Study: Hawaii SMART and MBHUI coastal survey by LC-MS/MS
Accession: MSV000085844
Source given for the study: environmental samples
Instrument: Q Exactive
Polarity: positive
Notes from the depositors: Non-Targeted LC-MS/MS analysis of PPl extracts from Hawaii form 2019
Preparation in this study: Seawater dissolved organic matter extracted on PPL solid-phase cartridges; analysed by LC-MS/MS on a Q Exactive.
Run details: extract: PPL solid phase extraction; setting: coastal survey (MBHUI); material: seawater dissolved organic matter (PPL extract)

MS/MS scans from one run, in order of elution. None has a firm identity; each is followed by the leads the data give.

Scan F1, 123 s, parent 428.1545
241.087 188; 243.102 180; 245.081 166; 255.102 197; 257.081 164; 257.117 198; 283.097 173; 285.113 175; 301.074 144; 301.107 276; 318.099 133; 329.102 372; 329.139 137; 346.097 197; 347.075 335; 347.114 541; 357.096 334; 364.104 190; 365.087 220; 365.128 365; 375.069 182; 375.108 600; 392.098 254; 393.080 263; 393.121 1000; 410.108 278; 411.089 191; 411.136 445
Likely formula C19H22O10 ([M+NH4]+, ion C19H26NO10+).

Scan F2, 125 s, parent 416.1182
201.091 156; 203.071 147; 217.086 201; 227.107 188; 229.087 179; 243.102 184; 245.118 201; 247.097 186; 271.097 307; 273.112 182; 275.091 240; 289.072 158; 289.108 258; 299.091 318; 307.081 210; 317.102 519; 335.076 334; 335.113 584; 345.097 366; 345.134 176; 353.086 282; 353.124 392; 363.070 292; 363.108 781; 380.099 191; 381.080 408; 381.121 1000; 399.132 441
Likely formula C17H18O11 ([M+NH4]+, ion C17H22NO11+).

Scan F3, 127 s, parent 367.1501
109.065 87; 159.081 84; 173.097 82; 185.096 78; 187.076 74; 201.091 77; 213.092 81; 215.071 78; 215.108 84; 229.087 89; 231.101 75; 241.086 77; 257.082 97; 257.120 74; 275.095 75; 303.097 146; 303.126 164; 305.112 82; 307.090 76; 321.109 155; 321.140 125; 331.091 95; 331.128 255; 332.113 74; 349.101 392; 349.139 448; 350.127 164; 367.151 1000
Tentative composition C17H23N2O7+. This spectrum alone may not be enough to confirm it.

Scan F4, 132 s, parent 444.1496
173.096 148 (C12H13O+); 187.075 147 (C12H11O2+); 217.086 145; 227.107 202 (C15H15O2+); 229.086 184 (C14H13O3+); 255.102 229 (C16H15O3+); 271.097 192 (C16H15O4+); 273.076 146; 273.112 151 (C16H17O4+); 283.097 166 (C17H15O4+); 299.092 347 (C17H15O5+); 301.108 164 (C17H17O5+); 303.088 216 (C16H15O6+); 317.103 408 (C17H17O6+); 327.086 272; 335.113 195 (C17H19O7+); 345.097 516 (C18H17O7+); 345.134 191; 363.070 182; 363.108 686 (C18H19O8+); 373.089 447; 373.130 177; 381.120 461 (C18H21O9+); 391.101 589; 391.141 248; 409.112 1000; 427.128 343; 444.152 325 (precursor)
Likely formula C19H22O11 ([M+NH4]+, ion C19H26NO11+). Estimated probability 0.96.

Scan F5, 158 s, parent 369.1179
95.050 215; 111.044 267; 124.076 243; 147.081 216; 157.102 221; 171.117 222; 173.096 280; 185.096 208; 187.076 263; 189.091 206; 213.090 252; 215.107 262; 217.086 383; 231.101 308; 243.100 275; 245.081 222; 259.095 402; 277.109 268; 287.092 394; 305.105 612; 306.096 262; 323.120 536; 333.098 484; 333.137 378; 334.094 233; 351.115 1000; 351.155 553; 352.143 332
Losses from the precursor: 2 H2O to 333.098. Low-mass fragments fit 171.117 C13H15+, 157.102 C12H13+, 124.076 C7H10NO+, 111.044 C6H7O2+, 95.050 C6H7O+.

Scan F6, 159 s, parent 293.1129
95.050 46 (C6H7O+); 109.065 51 (C7H9O+); 110.060 46 (C6H8NO+); 116.071 102 (C5H10NO2+); 122.060 50 (C7H8NO+); 124.076 49 (C7H10NO+); 136.076 56 (C8H10NO+); 157.101 57 (C12H13+); 159.081 69 (C11H11O+); 159.117 52 (C12H15+); 173.096 57; 176.107 46 (C11H14NO+); 201.089 59; 204.103 46 (C12H14NO2+); 206.117 102 (C12H16NO2+); 231.150 60; 233.092 1000 (C12H13N2O3+); 247.107 84; 247.146 127; 248.128 54; 257.091 48; 257.130 54; 261.125 49; 265.155 52; 275.102 210; 275.139 528; 276.123 61; 293.114 764 (precursor)
Tentative composition C14H17N2O5+. Estimated probability 0.72.

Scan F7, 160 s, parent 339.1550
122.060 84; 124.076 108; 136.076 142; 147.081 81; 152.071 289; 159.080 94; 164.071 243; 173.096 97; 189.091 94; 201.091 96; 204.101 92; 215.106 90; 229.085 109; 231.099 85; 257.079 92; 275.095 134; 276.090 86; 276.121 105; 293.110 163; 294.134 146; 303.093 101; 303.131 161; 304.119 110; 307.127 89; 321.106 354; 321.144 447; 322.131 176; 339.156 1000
The ion is C16H23N2O6+.

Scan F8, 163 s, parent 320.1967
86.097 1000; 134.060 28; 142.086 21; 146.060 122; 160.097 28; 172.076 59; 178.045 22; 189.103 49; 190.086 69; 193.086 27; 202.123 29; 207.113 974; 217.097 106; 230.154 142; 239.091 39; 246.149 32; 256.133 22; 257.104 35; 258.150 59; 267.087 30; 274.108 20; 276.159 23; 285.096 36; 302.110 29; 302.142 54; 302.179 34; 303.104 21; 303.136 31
Formula candidates: C17H26N3O3+ 0.80. Top candidate: [M+H]+ of C17H25N3O3. If C17H26N3O3+: fragment formulas: 258.150 C16H20NO2+, 230.154 C15H20NO+, 217.097 C12H13N2O2+, 207.113 C11H15N2O2+, 190.086 C11H12NO2+, 189.103 C11H13N2O+, 172.076 C11H10NO+, 146.060 C9H8NO+, 86.097 C5H12N+.

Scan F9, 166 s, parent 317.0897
87.045 16; 94.029 13; 97.029 108 (C5H5O2+); 97.065 14; 98.061 17; 99.045 12; 109.065 13; 114.055 55 (C5H8NO2+); 125.060 12; 126.055 42 (C6H8NO2+); 133.005 41 (C6H6KO+); 135.080 19; 146.037 20; 147.081 13; 154.050 560 (C7H8NO3+); 159.080 13; 176.047 1000 (C8H11KNO+); 184.084 69; 197.096 13; 204.043 34; 225.969 17; 235.096 15; 271.104 13; 271.134 15; 282.104 12; 299.103 18; 299.137 19; 317.089 411 (precursor)
Tentative composition C14H18KN2O4+. This ion alone may not settle the call. Estimated probability 0.87.

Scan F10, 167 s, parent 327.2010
89.060 1000 (C4H9O2+); 105.070 81 (C8H9+); 119.086 107 (C9H11+); 124.076 105; 133.086 554 (C6H13O3+); 147.080 102 (C10H11O+); 161.096 103 (C11H13O+); 173.096 108; 175.076 126 (C11H11O2+); 177.091 91 (C11H13O2+); 177.113 83 (C8H17O4+); 180.102 98; 191.107 78; 203.071 110; 203.107 78; 217.086 132; 245.080 105; 245.116 105; 263.094 144; 264.124 128; 281.109 89; 291.092 106; 291.127 133; 292.120 121; 309.105 190; 309.145 246; 310.130 175; 327.197 491
Tentatively heptaethylene glycol, OCCOCCOCCOCCOCCOCCOCCO or a related isomer (C14H30O8, [M+H]+). Estimated probability 0.67.
Chance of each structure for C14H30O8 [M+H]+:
0.13 heptaethylene glycol, OCCOCCOCCOCCOCCOCCOCCO
0.87 none of these

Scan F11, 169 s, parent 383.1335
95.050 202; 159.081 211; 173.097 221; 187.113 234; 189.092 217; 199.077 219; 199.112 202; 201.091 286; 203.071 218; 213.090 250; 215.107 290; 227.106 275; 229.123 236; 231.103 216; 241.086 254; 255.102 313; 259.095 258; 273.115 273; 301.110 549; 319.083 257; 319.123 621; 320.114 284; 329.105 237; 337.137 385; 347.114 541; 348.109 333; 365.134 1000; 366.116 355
Losses from the precursor: 2 H2O to 347.114, C6H12O6 to 203.071.

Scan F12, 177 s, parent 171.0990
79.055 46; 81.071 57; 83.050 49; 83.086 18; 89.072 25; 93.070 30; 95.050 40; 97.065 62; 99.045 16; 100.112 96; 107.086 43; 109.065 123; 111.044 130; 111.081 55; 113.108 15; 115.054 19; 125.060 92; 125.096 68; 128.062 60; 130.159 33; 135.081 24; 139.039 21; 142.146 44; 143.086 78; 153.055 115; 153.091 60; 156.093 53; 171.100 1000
Low-mass fragments fit 125.060 C7H9O2+, 113.108 C6H13N2+, 111.044 C6H7O2+, 99.045 C5H7O2+, 97.065 C6H9O+, 95.050 C6H7O+.

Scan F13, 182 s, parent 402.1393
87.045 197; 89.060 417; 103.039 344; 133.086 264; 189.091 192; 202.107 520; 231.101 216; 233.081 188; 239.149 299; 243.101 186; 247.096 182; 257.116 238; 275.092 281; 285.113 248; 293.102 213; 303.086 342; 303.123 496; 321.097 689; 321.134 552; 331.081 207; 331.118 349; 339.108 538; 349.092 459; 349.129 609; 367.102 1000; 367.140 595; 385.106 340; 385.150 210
The ion is C17H24NO10+.

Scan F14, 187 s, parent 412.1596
213.092 199 (C14H13O2+); 225.091 215 (C15H13O2+); 241.123 268 (C16H17O2+); 243.102 296 (C15H15O3+); 257.118 250 (C16H17O3+); 267.102 261 (C17H15O3+); 269.117 183; 285.113 446 (C17H17O4+); 287.129 183 (C17H19O4+); 302.107 196; 303.121 286; 313.107 511 (C18H17O5+); 331.118 715 (C18H19O6+); 341.103 260 (C19H17O6+); 348.111 245; 348.146 193 (C18H22NO6+); 349.130 551; 359.113 681 (C19H19O7+); 359.150 346; 366.120 205 (C17H20NO8+); 376.104 223; 376.144 372; 377.085 215; 377.123 1000; 377.161 196; 394.112 225; 394.154 560; 395.135 880 (C19H23O9+)
The ion is C19H26NO9+. Estimated probability 1.00.

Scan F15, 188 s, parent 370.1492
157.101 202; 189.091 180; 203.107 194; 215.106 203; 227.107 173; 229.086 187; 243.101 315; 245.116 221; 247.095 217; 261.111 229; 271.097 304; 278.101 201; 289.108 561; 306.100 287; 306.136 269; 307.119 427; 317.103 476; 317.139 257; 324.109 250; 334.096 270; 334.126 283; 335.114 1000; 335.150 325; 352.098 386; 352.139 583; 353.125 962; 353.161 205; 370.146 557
Losses from the precursor: NH3 to 353.125, H2O to 352.139, H2O + NH3 to 335.114, C2H6O to 324.109. Formula candidates: C17H24NO8+ 0.92. If C17H24NO8+: main product ions: 353.125 C17H21O8+, 352.139 C17H22NO7+, 335.114 C17H19O7+, 324.109 C15H18NO7+, 317.103 C17H17O6+, 307.119 C16H19O6+, 289.108 C16H17O5+, 271.097 C16H15O4+, 229.086 C14H13O3+, 227.107 C15H15O2+, 203.107 C13H15O2+, 189.091 C12H13O2+, 157.101 C12H13+.

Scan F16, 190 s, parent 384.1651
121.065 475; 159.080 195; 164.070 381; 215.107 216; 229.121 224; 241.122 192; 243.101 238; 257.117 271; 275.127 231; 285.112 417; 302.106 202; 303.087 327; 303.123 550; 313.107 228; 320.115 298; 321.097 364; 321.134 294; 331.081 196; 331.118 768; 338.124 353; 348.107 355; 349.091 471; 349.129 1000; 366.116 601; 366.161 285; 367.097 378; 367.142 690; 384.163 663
Losses from the precursor: H2O + NH3 to 349.129, C2H6O to 338.124. Low-mass fragments fit 121.065 C8H9O+.

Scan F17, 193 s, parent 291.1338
121.065 55 (C8H9O+); 136.076 34 (C8H10NO+); 143.086 34 (C11H11+); 145.101 43 (C11H13+); 146.060 70 (C9H8NO+); 157.101 50 (C12H13+); 159.117 34 (C12H15+); 161.096 33 (C11H13O+); 173.095 40; 185.096 47; 187.087 72 (C11H11N2O+); 188.071 124 (C11H10NO2+); 199.112 37 (C14H15O+); 227.107 33; 228.102 37 (C14H14NO2+); 230.118 36 (C14H16NO2+); 231.115 70; 245.090 42; 245.132 128; 246.113 97 (C14H16NO3+); 255.115 39 (C15H15N2O2+); 259.108 39 (C14H15N2O3+); 263.139 39; 273.087 106; 273.123 198; 273.160 46; 274.106 99; 291.134 1000 (precursor)
The ion is C15H19N2O4+. Estimated probability 0.99.

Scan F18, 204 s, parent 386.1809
173.096 187 (C12H13O+); 215.107 311; 217.086 230; 231.102 244; 241.086 171 (C15H13O3+); 241.122 207; 243.101 201 (C15H15O3+); 245.118 239 (C15H17O3+); 259.097 383 (C15H15O4+); 259.133 178 (C16H19O3+); 261.113 272 (C15H17O4+); 277.107 332 (C15H17O5+); 287.092 406 (C16H15O5+); 287.128 458 (C17H19O4+); 305.102 724 (C16H17O6+); 305.139 464 (C17H21O5+); 315.086 173; 315.123 318 (C18H19O5+); 322.131 172; 323.113 673 (C16H19O7+); 323.149 227 (C17H23O6+); 333.097 666; 333.133 641 (C18H21O6+); 351.107 1000; 351.145 748 (C18H23O7+); 368.133 302; 369.114 676; 369.162 301
Likely formula C18H24O8 ([M+NH4]+, ion C18H28NO8+). Estimated probability 0.99.

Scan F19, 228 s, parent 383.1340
173.096 364 (C12H13O+); 189.091 368 (C12H13O2+); 199.112 327 (C14H15O+); 201.091 395 (C13H13O2+); 203.106 406 (C13H15O2+); 213.090 351; 215.107 342 (C14H15O2+); 227.107 447 (C15H15O2+); 229.122 470 (C15H17O2+); 231.101 480; 241.122 345; 245.117 338; 255.101 539; 257.117 375 (C16H17O3+); 259.095 401; 273.112 606 (C16H17O4+); 291.124 374 (C16H19O5+); 301.108 733 (C17H17O5+); 301.144 382; 319.118 767 (C17H19O6+); 329.102 355 (C18H17O6+); 337.132 583; 347.110 710; 347.152 496; 365.121 1000; 365.166 405; 366.163 339; 383.137 432 (precursor)
Likely formula C18H22O9 ([M+H]+, ion C18H23O9+). Estimated probability 0.93.
